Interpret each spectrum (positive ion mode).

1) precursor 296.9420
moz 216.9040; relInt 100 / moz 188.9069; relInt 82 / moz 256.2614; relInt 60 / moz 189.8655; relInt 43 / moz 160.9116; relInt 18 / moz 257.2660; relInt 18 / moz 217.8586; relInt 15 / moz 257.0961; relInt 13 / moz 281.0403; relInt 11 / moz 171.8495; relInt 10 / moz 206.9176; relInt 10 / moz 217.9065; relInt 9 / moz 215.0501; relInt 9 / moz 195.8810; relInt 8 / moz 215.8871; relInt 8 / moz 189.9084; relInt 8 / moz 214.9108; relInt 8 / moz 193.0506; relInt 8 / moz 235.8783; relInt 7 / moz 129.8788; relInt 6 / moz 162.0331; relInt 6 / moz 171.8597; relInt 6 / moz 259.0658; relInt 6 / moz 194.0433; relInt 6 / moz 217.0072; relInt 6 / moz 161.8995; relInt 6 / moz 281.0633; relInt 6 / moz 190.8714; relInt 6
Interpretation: Reads as inorganic or metal-containing ion. It comes off at 5.0 min.

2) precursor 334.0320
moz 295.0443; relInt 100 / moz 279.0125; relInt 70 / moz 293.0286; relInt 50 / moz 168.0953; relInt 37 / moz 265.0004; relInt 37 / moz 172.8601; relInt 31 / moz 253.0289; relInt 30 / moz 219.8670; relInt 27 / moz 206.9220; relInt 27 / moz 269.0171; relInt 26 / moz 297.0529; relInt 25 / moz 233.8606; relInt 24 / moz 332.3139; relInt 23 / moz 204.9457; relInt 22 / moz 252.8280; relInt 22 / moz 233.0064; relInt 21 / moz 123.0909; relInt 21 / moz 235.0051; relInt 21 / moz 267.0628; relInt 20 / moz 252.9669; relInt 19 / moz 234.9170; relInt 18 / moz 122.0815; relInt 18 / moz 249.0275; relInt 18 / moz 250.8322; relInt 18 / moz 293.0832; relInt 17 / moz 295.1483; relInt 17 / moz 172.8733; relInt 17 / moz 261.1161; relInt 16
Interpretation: No confident match or formula. It comes off at 5.2 min.

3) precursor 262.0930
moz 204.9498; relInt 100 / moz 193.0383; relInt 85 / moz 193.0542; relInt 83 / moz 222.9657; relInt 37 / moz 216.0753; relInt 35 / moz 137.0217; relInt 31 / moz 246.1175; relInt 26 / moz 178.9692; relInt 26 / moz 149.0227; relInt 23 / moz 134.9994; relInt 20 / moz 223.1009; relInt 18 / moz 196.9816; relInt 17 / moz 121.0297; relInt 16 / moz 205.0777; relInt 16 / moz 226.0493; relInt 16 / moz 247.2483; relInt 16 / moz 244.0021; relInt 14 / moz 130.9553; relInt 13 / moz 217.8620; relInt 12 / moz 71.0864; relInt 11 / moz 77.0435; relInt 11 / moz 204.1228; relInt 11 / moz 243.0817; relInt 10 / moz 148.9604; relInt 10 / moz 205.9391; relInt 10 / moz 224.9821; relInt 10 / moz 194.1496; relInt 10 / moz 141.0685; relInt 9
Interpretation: Unknown. It comes off at 5.2 min.

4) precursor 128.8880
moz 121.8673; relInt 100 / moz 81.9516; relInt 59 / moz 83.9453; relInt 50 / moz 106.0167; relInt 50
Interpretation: Reads as inorganic or metal-containing ion. It comes off at 5.2 min.

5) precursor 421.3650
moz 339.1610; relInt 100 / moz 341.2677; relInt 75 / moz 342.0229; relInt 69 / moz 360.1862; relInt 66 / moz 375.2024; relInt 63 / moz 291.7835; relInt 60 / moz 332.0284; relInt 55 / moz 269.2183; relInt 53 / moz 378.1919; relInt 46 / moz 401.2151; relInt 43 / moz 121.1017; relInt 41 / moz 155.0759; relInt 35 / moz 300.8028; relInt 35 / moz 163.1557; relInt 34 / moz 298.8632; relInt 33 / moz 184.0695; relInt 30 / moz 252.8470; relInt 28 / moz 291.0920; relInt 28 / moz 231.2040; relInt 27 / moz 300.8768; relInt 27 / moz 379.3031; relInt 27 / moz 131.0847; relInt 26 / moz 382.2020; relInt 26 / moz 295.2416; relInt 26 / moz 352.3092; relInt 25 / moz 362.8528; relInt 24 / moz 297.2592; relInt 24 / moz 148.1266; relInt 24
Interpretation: Unknown. It comes off at 5.4 min.

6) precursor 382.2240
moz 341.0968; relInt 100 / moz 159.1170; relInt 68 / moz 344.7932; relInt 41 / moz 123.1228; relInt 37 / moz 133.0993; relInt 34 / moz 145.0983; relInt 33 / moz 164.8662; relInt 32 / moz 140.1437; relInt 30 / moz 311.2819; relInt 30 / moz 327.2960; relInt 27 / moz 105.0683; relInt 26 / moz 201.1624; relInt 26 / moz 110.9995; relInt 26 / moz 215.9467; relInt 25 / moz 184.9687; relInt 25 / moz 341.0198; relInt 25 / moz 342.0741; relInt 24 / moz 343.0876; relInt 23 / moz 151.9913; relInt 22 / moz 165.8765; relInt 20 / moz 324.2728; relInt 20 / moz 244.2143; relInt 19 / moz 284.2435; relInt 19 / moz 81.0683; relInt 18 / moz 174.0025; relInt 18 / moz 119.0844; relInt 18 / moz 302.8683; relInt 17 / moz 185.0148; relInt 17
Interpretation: Best ion formula, uncertain: C20H32NO6+. Some main peaks are unassigned, so the spectrum may be mixed. It comes off at 5.5 min.

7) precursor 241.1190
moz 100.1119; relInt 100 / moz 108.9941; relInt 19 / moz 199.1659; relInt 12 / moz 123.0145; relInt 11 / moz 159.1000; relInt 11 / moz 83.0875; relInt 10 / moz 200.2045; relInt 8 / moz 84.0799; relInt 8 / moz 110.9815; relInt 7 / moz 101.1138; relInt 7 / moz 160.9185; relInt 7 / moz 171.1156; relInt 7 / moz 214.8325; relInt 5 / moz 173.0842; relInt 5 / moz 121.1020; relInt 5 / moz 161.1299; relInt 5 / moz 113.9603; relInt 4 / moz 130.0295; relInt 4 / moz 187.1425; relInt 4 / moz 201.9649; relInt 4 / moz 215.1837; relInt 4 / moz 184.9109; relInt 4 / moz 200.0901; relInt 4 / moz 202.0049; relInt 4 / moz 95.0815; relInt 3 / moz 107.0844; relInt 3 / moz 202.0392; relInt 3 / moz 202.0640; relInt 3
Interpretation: Candidate ion formulas, none certain: C11H17N2O4+ 0.10. It comes off at 5.5 min.

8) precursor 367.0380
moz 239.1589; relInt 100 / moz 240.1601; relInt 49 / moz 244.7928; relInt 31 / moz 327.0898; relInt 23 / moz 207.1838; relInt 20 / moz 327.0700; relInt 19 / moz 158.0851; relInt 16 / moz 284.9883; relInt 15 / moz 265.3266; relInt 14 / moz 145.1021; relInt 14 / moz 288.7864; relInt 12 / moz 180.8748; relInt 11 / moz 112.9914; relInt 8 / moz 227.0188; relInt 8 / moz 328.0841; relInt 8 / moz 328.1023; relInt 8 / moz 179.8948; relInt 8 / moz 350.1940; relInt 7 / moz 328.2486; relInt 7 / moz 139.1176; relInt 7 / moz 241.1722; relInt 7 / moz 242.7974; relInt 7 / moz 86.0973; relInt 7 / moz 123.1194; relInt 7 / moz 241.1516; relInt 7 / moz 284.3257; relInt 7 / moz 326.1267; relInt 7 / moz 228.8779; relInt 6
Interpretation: No annotation. It comes off at 5.5 min.

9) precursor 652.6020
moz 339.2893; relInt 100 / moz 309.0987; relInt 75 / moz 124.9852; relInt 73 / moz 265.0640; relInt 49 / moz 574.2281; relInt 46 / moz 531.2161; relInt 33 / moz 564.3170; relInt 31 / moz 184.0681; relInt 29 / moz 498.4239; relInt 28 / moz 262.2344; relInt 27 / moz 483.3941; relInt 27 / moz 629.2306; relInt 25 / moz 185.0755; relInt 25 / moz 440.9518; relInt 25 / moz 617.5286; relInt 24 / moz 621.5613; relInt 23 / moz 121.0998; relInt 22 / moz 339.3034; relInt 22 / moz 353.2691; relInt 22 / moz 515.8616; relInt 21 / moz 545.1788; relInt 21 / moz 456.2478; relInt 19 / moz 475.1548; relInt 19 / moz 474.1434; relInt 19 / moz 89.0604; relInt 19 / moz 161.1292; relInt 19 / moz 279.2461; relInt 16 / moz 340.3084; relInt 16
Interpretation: Neutral losses: CH5N to 621.5613. It comes off at 5.6 min.

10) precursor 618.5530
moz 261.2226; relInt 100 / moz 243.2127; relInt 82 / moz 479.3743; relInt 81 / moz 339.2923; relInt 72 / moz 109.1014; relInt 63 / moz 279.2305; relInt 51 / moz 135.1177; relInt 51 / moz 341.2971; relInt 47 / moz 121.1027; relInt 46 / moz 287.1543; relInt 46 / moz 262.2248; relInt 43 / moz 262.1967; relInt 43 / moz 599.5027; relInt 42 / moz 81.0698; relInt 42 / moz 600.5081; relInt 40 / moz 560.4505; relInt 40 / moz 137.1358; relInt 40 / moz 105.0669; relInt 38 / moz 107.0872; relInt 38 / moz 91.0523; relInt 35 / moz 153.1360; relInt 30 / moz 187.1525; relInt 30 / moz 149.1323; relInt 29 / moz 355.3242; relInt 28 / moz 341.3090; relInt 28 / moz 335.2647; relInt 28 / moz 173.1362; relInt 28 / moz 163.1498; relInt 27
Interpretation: Unassigned. It comes off at 5.7 min.

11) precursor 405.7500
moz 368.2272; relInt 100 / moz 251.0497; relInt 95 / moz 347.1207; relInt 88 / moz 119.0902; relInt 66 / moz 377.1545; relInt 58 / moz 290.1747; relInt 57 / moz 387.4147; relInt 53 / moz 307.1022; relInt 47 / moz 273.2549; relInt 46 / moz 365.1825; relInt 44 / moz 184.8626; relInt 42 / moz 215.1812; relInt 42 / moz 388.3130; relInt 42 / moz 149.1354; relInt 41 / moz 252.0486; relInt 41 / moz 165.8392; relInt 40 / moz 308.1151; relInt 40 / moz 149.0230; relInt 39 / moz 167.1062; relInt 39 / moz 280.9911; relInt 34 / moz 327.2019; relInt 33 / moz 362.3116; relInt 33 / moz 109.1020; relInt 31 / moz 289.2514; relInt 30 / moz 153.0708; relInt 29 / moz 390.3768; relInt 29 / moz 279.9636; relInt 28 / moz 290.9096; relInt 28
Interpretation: Not annotated. It comes off at 5.7 min.

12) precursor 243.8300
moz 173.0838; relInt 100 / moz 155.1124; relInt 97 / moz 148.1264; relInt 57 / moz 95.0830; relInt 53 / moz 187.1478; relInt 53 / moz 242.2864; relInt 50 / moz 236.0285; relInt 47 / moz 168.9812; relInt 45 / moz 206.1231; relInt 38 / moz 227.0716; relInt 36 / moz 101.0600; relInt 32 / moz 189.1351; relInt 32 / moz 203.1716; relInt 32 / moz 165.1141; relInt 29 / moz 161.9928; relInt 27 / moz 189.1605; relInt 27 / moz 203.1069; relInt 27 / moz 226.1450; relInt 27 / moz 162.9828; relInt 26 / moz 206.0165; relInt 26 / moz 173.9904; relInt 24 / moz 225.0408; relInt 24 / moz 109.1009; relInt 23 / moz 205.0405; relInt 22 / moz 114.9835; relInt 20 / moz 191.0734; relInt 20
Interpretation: Not annotated. It comes off at 5.8 min.

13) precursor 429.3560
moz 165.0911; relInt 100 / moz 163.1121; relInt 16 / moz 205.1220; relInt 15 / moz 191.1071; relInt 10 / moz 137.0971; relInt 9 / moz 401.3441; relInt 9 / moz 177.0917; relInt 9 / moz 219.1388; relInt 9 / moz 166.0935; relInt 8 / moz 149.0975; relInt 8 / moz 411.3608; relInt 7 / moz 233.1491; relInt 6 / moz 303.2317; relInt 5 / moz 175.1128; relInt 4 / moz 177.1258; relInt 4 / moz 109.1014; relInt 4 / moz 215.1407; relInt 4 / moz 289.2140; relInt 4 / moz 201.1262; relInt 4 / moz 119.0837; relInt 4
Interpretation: Not annotated. It comes off at 5.9 min.

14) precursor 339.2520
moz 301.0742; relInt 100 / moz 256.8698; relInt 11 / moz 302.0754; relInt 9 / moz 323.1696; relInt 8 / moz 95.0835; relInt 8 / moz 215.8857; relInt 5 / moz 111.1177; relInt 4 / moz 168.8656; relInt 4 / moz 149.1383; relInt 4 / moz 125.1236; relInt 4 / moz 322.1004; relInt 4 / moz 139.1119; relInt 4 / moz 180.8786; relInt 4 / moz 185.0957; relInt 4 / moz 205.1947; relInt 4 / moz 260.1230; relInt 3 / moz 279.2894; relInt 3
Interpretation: Best ion formula, uncertain: C20H35O4+. This scan alone may not settle the call. It comes off at 5.9 min.

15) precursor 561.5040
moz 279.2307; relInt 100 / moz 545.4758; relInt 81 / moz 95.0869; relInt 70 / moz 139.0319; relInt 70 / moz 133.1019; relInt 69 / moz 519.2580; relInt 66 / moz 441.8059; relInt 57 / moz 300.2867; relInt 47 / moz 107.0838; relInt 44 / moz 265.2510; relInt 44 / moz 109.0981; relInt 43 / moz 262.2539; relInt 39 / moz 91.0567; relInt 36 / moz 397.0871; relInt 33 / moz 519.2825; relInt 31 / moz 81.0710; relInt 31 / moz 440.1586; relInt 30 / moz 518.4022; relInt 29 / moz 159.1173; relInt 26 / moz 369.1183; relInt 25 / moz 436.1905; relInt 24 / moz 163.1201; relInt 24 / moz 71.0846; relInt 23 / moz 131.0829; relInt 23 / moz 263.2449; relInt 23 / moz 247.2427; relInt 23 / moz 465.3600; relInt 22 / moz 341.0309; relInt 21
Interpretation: No confident match or formula. It comes off at 5.9 min.

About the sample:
MS platform: Xevo TQ MS
Run type: blank
Title: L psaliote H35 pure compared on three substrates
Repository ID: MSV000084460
